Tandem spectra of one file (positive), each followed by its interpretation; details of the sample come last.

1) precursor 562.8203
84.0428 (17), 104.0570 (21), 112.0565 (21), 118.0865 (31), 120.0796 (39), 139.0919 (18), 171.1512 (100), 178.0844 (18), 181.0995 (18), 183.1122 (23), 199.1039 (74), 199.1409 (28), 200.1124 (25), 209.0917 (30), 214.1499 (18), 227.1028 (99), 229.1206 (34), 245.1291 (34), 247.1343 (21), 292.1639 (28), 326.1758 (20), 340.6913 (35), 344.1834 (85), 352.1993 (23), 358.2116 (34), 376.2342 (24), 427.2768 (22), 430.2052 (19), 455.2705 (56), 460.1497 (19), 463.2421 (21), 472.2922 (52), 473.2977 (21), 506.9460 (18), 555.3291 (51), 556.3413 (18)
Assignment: Small ions: 120.0796 C8H10N+, 118.0865 C5H12NO2+. No formula scored well. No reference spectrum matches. Observed at 184 s.

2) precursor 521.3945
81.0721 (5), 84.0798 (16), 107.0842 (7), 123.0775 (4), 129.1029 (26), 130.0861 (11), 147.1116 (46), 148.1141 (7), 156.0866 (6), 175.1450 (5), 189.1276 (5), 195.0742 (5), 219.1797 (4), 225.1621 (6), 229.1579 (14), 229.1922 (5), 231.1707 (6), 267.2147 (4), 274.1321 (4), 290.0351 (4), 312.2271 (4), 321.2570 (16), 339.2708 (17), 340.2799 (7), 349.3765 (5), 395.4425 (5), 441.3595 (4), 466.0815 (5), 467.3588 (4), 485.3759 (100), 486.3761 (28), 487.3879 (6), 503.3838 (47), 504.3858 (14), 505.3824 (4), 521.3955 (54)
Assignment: Losses from the precursor: H2O to 503.3838. The ion is C30H53N2O5+. Observed at 235 s.

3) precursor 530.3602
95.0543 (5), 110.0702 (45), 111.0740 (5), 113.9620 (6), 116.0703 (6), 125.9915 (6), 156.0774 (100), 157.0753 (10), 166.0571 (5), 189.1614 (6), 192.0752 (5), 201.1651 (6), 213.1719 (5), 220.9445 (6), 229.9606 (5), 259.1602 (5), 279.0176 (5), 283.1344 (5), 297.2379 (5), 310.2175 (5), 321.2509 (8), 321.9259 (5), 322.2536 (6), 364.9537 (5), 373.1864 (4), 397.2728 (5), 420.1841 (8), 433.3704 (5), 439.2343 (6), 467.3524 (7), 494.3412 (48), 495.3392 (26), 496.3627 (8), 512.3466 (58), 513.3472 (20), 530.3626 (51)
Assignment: Losses from the precursor: H2O to 512.3466. Small ions: 157.0753 C10H9N2+, 116.0703 C5H10NO2+, 110.0702 C5H8N3+. No formula scored well. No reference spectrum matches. Observed at 234 s.

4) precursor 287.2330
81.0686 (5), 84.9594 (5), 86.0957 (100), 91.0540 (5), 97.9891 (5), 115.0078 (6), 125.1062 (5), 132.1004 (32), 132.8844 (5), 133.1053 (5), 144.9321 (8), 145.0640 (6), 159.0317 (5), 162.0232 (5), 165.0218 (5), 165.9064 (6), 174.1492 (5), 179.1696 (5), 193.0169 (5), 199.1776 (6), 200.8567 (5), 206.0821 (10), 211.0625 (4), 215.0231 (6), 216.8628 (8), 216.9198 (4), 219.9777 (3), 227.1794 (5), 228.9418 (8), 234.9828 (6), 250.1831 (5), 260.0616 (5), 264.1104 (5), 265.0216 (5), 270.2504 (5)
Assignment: C15H31N2O3+; most likely C15H30N2O3 as [M+H]+. No structure assigned. Class: Carboxylic acids and derivatives. Observed at 195 s.
Chance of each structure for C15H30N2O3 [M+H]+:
CCC(C)C(NC(=O)NC(C)CCCC(C)C)C(=O)O 0.30
4-methyl-2-(octan-2-ylcarbamoylamino)pentanoic acid, CCCCCCC(C)NC(=O)NC(CC(C)C)C(=O)O 0.10
4-methyl-2-(octylcarbamoylamino)pentanoic acid, CCCCCCCCNC(=O)NC(CC(C)C)C(=O)O 0.06
something else 0.54

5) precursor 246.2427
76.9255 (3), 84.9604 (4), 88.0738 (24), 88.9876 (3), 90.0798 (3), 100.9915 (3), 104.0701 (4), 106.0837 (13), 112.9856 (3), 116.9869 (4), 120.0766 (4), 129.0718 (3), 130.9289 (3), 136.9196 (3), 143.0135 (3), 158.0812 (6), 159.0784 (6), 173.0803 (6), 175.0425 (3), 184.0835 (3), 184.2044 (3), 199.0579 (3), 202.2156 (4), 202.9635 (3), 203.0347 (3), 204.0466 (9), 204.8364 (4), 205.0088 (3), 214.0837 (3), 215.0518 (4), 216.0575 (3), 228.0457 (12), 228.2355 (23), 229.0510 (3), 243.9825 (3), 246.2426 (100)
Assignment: Tentative composition C14H32NO2+. Observed at 218 s.

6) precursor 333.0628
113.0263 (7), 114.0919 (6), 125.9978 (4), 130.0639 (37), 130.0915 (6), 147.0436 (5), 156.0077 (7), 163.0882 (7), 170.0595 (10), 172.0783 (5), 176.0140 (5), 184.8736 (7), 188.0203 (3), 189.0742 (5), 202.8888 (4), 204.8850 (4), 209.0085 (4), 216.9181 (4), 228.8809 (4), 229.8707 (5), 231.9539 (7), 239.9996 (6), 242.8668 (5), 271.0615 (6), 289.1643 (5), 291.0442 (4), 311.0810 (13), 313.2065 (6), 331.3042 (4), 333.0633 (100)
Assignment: The ion is C12H14N4NaO4S+. This ion alone may not settle the call. Observed at 203 s.

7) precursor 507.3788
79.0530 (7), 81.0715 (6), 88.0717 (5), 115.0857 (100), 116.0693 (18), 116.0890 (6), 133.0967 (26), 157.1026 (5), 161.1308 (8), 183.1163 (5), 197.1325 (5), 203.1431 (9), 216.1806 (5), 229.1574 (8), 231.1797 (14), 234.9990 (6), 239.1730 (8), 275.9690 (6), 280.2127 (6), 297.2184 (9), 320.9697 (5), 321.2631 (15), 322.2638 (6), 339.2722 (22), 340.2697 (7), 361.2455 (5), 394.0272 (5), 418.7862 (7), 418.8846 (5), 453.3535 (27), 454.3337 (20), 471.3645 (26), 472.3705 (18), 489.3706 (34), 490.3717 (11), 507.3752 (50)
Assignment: C29H51N2O5+; most likely C29H50N2O5 as [M+H]+. No structure assigned. A better scan would help confirm this. Observed at 233 s.

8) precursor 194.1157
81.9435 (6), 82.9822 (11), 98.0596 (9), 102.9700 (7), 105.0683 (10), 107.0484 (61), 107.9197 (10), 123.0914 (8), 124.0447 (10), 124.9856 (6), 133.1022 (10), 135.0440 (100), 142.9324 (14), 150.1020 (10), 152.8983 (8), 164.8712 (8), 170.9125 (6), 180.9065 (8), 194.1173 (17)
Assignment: Small ions: 150.1020 C8H12N3+, 123.0914 C7H11N2+. No formula scored well. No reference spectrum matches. Observed at 242 s.

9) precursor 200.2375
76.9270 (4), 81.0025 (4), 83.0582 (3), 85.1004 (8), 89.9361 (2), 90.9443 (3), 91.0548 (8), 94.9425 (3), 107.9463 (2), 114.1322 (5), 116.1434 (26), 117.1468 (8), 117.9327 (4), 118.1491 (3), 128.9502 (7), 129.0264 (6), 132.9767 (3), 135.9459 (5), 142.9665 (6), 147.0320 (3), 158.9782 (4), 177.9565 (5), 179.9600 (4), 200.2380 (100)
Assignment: Tentative composition C13H30N+. Observed at 230 s.

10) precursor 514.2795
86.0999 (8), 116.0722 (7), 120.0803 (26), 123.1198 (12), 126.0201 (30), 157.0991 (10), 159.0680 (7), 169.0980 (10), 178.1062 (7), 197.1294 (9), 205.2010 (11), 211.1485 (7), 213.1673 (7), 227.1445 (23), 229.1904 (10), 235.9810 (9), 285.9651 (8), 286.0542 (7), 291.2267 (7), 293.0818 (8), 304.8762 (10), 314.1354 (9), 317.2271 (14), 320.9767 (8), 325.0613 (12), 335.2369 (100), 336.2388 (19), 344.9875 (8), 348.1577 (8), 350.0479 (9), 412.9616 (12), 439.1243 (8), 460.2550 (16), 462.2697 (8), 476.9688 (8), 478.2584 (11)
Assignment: Losses from the precursor: 2 H2O to 478.2584. Small ions: 120.0803 C8H10N+. No formula scored well. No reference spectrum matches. Observed at 214 s.

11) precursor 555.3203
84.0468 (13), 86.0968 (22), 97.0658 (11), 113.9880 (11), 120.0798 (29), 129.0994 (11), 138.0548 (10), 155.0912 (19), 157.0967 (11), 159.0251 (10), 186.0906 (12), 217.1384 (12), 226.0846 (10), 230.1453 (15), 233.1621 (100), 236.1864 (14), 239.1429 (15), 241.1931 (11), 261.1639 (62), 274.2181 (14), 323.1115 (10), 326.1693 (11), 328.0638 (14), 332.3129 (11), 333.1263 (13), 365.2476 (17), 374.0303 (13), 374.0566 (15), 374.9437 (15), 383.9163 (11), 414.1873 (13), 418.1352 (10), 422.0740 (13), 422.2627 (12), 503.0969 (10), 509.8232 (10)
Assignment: Tentative composition C30H43N4O6+. A better scan would help confirm this. Observed at 182 s.

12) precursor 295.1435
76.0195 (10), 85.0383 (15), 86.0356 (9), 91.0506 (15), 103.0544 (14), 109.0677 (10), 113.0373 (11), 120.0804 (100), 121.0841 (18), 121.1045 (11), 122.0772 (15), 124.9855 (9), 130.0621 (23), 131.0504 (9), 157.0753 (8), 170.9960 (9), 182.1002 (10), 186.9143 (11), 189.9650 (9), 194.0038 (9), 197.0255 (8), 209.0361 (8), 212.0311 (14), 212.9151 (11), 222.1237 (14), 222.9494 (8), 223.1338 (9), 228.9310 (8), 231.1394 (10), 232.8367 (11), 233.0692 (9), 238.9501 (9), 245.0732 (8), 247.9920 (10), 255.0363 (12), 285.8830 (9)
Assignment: Tentative composition C18H19N2O2+. Observed at 207 s.

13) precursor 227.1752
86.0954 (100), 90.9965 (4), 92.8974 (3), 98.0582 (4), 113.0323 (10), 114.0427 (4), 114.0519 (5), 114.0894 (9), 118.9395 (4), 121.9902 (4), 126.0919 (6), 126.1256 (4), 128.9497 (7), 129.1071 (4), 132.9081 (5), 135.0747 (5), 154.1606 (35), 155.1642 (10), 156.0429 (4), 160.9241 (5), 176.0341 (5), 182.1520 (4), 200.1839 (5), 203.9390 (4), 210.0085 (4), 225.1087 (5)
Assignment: Tentative composition C12H23N2O2+. Class: Carboxylic acids and derivatives. Observed at 190 s.
Chance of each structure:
Cyclo-(Leu-Ile), CCC(C)C1N=C(O)C(CC(C)C)N=C1O as [M+H]+ 0.15
Cyclo(L-leucyl-leucyl), CC(C)CC1NC(=O)C(CC(C)C)NC1=O as [M+H]+ 0.10
Leucylleucine, CC(C)CC(N)C(=O)NC(CC(C)C)C(=O)O as [M+H-H2O]+ 0.04
something else 0.71

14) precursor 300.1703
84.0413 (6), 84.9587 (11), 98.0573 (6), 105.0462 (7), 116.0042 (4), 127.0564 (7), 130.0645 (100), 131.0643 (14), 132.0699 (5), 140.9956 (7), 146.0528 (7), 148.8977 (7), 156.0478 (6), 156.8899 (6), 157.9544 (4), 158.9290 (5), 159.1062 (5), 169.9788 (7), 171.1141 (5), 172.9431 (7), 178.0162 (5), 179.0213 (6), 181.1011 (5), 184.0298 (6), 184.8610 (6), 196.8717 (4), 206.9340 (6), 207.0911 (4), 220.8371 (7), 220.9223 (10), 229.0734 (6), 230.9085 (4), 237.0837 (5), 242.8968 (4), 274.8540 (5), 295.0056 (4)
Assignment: C17H22N3O2+; most likely C17H21N3O2 as [M+H]+. No structure assigned. Observed at 190 s.

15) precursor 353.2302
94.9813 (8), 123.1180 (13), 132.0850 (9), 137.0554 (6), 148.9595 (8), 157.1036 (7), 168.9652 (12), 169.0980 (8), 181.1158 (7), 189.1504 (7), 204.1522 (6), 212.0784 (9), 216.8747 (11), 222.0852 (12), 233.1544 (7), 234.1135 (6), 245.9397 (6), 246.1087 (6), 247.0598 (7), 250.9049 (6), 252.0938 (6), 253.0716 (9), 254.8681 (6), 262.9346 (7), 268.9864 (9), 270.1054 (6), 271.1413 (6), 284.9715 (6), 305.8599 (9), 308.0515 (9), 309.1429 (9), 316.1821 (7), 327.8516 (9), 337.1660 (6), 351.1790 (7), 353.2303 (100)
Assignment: Tentative composition C20H33O5+. A better scan would help confirm this. Observed at 244 s.

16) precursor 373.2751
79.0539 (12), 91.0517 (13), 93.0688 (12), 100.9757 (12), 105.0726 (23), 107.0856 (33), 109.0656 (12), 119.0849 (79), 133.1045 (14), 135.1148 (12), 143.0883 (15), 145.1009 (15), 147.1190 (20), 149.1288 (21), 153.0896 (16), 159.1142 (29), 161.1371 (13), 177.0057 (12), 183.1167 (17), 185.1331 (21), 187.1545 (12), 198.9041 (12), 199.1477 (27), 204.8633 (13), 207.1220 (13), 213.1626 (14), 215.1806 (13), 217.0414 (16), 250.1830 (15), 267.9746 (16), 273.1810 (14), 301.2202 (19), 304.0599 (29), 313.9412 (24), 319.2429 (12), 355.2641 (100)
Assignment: Losses from the precursor: H2O to 355.2641, 3 H2O to 319.2429. The ion is C24H37O3+. Much of the strong signal is not assigned to this ion. Observed at 239 s.

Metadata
Source: Lachnospiraceae bacterium oral taxon 500
MS platform: maXis
Preparation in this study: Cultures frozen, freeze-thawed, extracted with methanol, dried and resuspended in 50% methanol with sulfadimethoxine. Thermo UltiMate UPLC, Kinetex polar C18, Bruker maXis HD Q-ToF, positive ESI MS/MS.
Run details: medium: fecal culture medium with bile salts; material: bacterial culture; strain: Lachnospiraceae sp. F0167; extract: methanol; time: 72 h anaerobic incubation; method: polar C18 reverse phase, positive ESI, maXis Q-ToF
Study: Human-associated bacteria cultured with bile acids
